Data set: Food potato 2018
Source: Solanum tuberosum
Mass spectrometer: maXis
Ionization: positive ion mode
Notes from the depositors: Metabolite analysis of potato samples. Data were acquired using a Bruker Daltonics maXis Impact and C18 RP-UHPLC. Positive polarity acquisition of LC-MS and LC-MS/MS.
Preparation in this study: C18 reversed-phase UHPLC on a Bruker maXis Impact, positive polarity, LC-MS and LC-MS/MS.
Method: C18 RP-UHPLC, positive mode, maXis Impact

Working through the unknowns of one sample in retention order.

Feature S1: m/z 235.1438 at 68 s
72.0813 (19)
91.0542 (67) = C7H7+ (loss of C6H12N2O2)
98.0233 (18)
110.0231 (19)
119.0487 (281) = C8H7O+ (loss of C5H12N2O)
120.0516 (17)
127.0388 (38)
134.0960 (103) = C9H12N+ (loss of C4H7NO2)
147.0439 (999) = C9H7O2+ (loss of C4H12N2)
148.0463 (66)
151.1229 (28)
152.0694 (44) = C8H10NO2+ (loss of C5H9N)
163.1227 (26)
235.1412 (22) = C13H19N2O2+ precursor
-> Tentatively Coumaroyl putrescin, NCCCCNC(=O)C=Cc1ccc(O)cc1 (C13H18N2O2, [M+H]+). Confidence 0.56.
Candidates for C13H18N2O2 [M+H]+, with the chance of each: 0.56 Coumaroyl putrescin, NCCCCNC(=O)C=Cc1ccc(O)cc1; 0.44 other

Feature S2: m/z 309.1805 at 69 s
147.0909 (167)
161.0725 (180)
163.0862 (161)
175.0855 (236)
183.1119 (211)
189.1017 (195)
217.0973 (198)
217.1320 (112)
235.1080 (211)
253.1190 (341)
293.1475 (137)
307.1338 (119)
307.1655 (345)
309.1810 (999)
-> Ranked ion formulas (unconfirmed): C16H25N2O4+ 0.36. Fragments with one fitting formula: 147.0909 C9H11N2+.

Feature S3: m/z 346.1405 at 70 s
83.0500 (153) = C5H7O+
111.0441 (999) = C6H7O2+
146.0710 (612) = C8H8N3+
147.0766 (114)
172.0856 (81) = C10H10N3+ (loss of C7H10O5)
174.0667 (158) = C9H8N3O+ (loss of C8H12O4)
176.0816 (333) = C9H10N3O+ (loss of C8H10O4)
188.0810 (96) = C10H10N3O+ (loss of C7H10O4)
200.0747 (151)
218.0926 (139) = C11H12N3O2+ (loss of C6H8O3)
240.1132 (251) = C14H14N3O+ (loss of C3H6O4)
268.1062 (165) = C15H14N3O2+ (loss of C2H6O3)
286.1185 (156) = C15H16N3O3+ (loss of C2H4O2)
310.1188 (146) = C17H16N3O3+ (loss of 2 H2O)
-> C17H20N3O5+; most likely C17H19N3O5 as [M+H]+. No structure assigned. Confidence 0.89.

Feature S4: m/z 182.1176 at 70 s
94.0657 (497) = C6H8N+ (loss of C4H8O2)
121.0780 (61)
122.0601 (999) = C7H8NO+ (loss of C3H8O)
123.0624 (78)
130.0650 (59) = C9H8N+ (loss of CH8O2)
131.0703 (69)
133.0527 (80)
133.0771 (78)
146.0967 (109) = C10H12N+ (loss of 2 H2O)
147.0820 (58)
147.1008 (101)
149.0809 (88)
163.1223 (63)
164.1067 (155) = C10H14NO+ (loss of H2O)
-> Ion formula probably C10H16NO2+. The call may need more than this one scan. Confidence 0.58.

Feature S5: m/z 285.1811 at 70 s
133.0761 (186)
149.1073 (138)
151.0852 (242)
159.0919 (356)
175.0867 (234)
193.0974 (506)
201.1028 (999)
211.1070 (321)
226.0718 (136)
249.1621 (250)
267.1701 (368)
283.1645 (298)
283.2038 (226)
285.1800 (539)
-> Ion formula probably C14H25N2O4+.

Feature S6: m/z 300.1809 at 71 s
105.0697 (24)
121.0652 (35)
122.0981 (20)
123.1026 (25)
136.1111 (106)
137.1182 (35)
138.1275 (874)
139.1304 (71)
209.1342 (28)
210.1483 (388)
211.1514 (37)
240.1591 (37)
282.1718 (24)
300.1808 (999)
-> Ranked ion formulas (unconfirmed): C15H26NO5+ 0.92. If right, neutral C15H25NO5, [M+H]+. Assuming C15H26NO5+: assigned ions: 240.1591 C13H22NO3+, 210.1483 C12H20NO2+, 138.1275 C9H16N+, 136.1111 C9H14N+. Mass differences fit C6H10O5 to 138.1275.

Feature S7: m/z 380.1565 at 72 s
111.0439 (303) = C6H7O2+
148.0755 (191) = C9H10NO+
160.0760 (211) = C10H10NO+
163.0510 (149)
205.0966 (147) = C11H13N2O2+ (loss of C5H9N3O4)
253.1543 (221) = C13H21N2O3+ (loss of C3HN3O3)
275.1027 (136) = C14H15N2O4+ (loss of C2H7N3O2)
279.0610 (198) = C12H11N2O6+ (loss of C4H11N3)
303.0989 (180)
320.1248 (158) = C15H18N3O5+ (loss of CH4N2O)
321.1086 (999) = C15H17N2O6+ (loss of CH5N3)
322.1139 (160)
378.1173 (370)
380.1572 (598) = C16H22N5O6+ precursor
-> C16H22N5O6+; most likely C16H21N5O6 as [M+H]+. No structure assigned. Confidence 0.78.

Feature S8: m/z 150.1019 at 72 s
91.0554 (118)
93.0564 (83) = C6H7N+•
95.0606 (66) = C5H7N2+ (loss of C3H5N)
106.0666 (138)
107.0603 (36) = C6H7N2+ (loss of C2H5N)
108.0806 (226) = C7H10N+ (loss of CH2N2)
122.0834 (34) = C7H10N2+•
123.0945 (40)
133.0757 (65) = C8H9N2+ (loss of NH3)
134.0719 (182) = C7H8N3+ (loss of CH4)
135.0805 (149)
136.1131 (49)
137.1184 (39)
150.1025 (999) = C8H12N3+ precursor
-> Ion formula probably C8H12N3+. The call may need more than this one scan. Confidence 0.57.

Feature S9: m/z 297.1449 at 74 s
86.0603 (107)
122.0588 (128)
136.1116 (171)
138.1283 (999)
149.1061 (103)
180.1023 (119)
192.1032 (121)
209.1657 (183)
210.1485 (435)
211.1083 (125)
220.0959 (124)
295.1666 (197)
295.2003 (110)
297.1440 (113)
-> Ranked ion formulas (unconfirmed): C14H21N2O5+ 0.86. If right, neutral C14H20N2O5, [M+H]+. Assuming C14H21N2O5+: assigned ions: 220.0959 C12H14NO3+, 211.1083 C10H15N2O3+, 210.1485 C12H20NO2+, 180.1023 C10H14NO2+, 149.1061 C9H13N2+, 138.1283 C9H16N+, 136.1116 C9H14N+, 122.0588 C7H8NO+, 86.0603 C4H8NO+.

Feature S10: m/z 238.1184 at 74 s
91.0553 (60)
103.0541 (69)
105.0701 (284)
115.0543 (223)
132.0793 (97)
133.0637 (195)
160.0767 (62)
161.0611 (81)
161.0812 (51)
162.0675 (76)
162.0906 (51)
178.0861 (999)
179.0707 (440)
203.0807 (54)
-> Ranked ion formulas (unconfirmed): C11H16N3O3+ 0.56. If right, neutral C11H15N3O3, [M+H]+. Assuming C11H16N3O3+: main product ions: 203.0807 C11H11N2O2+, 179.0707 C10H11O3+, 178.0861 C10H12NO2+, 162.0906 C10H12NO+, 133.0637 C9H9O+, 115.0543 C9H7+, 105.0701 C8H9+, 103.0541 C8H7+.

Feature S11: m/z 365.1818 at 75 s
83.0504 (78)
111.0440 (999) = C6H7O2+
112.0474 (79)
136.0757 (416) = C8H10NO+
196.0971 (254) = C10H14NO3+ (loss of C7H11N3O2)
228.1006 (105) = C14H14NO2+ (loss of C3H11N3O3)
246.1126 (342) = C14H16NO3+ (loss of C3H9N3O2)
287.1491 (123) = C15H19N4O2+ (loss of C2H6O3)
288.1242 (110)
305.1607 (657) = C15H21N4O3+ (loss of C2H4O2)
306.1329 (259) = C16H20NO5+ (loss of CH5N3)
306.1616 (131)
363.1602 (75)
365.1812 (557) = C17H25N4O5+ precursor
-> Ion formula probably C17H25N4O5+. Confidence 0.56.

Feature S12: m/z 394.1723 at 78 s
146.0591 (252) = C9H8NO+
147.0440 (269) = C9H7O2+
148.0742 (393) = C7H8N4+•
163.0367 (138) = C7H5N3O2+•
174.0551 (139) = C10H8NO2+
175.0871 (262) = C10H11N2O+
191.0800 (495) = C8H9N5O+•
288.1348 (310) = C15H18N3O3+ (loss of C2H6N2O3)
289.1176 (571) = C15H17N2O4+ (loss of C2H7N3O2)
331.1375 (456)
391.1849 (135)
392.1819 (135)
392.2153 (160)
394.1727 (999) = C17H24N5O6+ precursor
-> Ion formula probably C17H24N5O6+. Confidence 0.59.

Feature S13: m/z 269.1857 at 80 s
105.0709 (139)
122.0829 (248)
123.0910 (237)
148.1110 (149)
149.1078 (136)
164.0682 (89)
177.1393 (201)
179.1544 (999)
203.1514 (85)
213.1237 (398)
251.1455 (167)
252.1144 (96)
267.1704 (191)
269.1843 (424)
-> Ranked ion formulas (unconfirmed): C14H25N2O3+ 0.53. If right, neutral C14H24N2O3, [M+H]+. Assuming C14H25N2O3+: fragments: 213.1237 C10H17N2O3+, 179.1544 C11H19N2+, 177.1393 C11H17N2+, 149.1078 C9H13N2+, 148.1110 C10H14N+, 123.0910 C7H11N2+. Mass differences fit C4H8 to 213.1237.

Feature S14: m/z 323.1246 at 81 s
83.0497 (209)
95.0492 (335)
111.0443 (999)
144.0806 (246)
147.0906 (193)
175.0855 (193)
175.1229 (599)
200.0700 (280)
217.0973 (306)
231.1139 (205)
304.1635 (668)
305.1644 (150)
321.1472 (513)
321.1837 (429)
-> Fragments with one fitting formula: 147.0906 C9H11N2+, 144.0806 C10H10N+, 111.0443 C6H7O2+, 95.0492 C6H7O+, 83.0497 C5H7O+.

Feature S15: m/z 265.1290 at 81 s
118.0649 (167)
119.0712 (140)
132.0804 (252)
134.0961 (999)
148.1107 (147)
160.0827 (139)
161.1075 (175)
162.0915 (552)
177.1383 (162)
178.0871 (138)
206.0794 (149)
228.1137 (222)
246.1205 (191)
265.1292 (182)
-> Ranked ion formulas (unconfirmed): C12H17N4O3+ 0.15. Mass differences fit C6H10O4 to 119.0712. Fragments with one fitting formula: 161.1075 C10H13N2+, 134.0961 C9H12N+, 132.0804 C9H10N+, 118.0649 C8H8N+.
